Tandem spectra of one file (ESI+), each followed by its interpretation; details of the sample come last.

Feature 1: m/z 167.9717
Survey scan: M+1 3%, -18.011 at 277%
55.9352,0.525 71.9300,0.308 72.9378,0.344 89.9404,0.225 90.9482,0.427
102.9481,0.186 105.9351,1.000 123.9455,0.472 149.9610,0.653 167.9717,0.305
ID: Reads as inorganic or metal-containing ion. RT = 4.5 min CE 40.

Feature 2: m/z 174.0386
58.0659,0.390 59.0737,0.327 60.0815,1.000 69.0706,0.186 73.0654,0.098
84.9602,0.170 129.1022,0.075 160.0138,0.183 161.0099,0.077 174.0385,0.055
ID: The ion is C5H5N5NaO+. Another ion of the same compound would help confirm this. The spectrum may be mixed. RT = 4.5 min CE 40.

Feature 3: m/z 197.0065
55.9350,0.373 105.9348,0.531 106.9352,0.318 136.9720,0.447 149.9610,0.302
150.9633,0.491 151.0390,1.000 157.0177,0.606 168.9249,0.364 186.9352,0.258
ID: No annotation. The spectrum may be mixed. RT = 4.5 min CE 40.

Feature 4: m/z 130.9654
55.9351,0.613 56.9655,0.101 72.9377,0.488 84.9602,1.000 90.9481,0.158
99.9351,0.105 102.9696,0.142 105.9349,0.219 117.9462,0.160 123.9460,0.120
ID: Reads as inorganic or metal-containing ion. The spectrum may be mixed. RT = 4.5 min CE 40.

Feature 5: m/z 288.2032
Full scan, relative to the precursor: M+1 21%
55.9351,0.111 60.0564,0.170 70.0658,0.585 [C4H8N+] 90.9773,0.161 127.0370,0.115 [C4H5N3O2+•]
175.1196,0.197 [C6H15N4O2+] 203.0534,0.147 216.2523,0.152 220.9359,0.151 288.2032,1.000 [C12H26N5O3+ (precursor)]
ID: Tentative composition C12H26N5O3+. Class: Carboxylic acids and derivatives. RT = 4.5 min CE 40.

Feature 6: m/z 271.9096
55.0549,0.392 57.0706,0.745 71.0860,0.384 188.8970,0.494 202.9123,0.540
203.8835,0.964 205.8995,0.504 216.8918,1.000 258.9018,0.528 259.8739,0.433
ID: Reads as inorganic or metal-containing ion. The spectrum may be mixed. RT = 4.6 min CE 40.

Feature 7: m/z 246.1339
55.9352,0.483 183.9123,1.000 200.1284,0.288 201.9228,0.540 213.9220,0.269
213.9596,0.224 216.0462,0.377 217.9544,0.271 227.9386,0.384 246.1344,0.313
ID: Tentative composition C11H20NO5+. Another ion of the same compound would help confirm this. Much of the strong signal is not assigned to this ion. The spectrum may be mixed. RT = 4.6 min CE 40.

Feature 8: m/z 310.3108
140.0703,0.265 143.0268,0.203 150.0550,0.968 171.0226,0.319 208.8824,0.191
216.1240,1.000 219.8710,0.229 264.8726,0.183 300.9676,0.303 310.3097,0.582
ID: Tentative composition C20H40NO+. This spectrum alone may not be enough to confirm it. Much of the strong signal is not assigned to this ion. The spectrum may be mixed. RT = 4.6 min CE 40.

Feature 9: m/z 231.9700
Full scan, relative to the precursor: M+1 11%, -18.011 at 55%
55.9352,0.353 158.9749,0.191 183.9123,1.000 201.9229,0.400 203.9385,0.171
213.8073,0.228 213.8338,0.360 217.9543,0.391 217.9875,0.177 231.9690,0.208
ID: Reads as inorganic or metal-containing ion. RT = 4.6 min CE 40.

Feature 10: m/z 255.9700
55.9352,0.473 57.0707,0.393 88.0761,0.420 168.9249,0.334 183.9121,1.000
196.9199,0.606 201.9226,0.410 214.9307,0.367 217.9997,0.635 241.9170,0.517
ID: Reads as inorganic or metal-containing ion. The spectrum may be mixed. RT = 4.6 min CE 40.

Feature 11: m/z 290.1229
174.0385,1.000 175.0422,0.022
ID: The ion is C12H20NO7+. Another ion of the same compound would help confirm this. The spectrum may be mixed. RT = 4.6 min CE 40.

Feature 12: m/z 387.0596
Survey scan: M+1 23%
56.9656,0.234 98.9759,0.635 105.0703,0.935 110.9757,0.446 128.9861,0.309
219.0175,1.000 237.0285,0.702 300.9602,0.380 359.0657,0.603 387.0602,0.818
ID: Mass differences fit CO to 359.0657. Small ions: 105.0703 C8H9+. RT = 4.6 min CE 40.

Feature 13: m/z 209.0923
105.9349,0.296 110.0604,0.346 [C6H8NO+ loss of C4H5NO2] 122.0601,0.253 [C7H8NO+ loss of C3H5NO2] 131.0494,0.259 [C9H7O+ loss of CH6N2O2] 149.0598,0.365 [C9H9O2+ loss of CH4N2O]
149.9612,0.462 150.0547,0.369 [C8H8NO2+ loss of C2H5NO] 152.0709,0.641 [C8H10NO2+ loss of C2H3NO] 164.0707,0.503 [C9H10NO2+ loss of CH3NO] 177.0548,1.000
ID: Tentative composition C10H13N2O3+. The spectrum may be mixed. RT = 4.6 min CE 40.

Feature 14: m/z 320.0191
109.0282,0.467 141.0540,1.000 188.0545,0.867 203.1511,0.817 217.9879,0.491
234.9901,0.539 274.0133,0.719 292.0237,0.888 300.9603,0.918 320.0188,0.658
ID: Mass differences fit CH2O2 to 274.0133. RT = 4.6 min CE 40.

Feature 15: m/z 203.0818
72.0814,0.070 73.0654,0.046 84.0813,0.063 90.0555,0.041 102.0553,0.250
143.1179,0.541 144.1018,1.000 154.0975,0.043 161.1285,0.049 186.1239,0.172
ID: Tentative composition C11H11N2O2+. Another ion of the same compound would help confirm this. Much of the strong signal is not assigned to this ion. The spectrum may be mixed. RT = 4.6 min CE 40.

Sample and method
Sample origin: Triticum aestivum
MS platform: Thermo Q Exactive HF-X Orbitrap
Material: grain
Method: positive polarity, C18
Extract: 80% methanol
Strain: Zhoumai 22
This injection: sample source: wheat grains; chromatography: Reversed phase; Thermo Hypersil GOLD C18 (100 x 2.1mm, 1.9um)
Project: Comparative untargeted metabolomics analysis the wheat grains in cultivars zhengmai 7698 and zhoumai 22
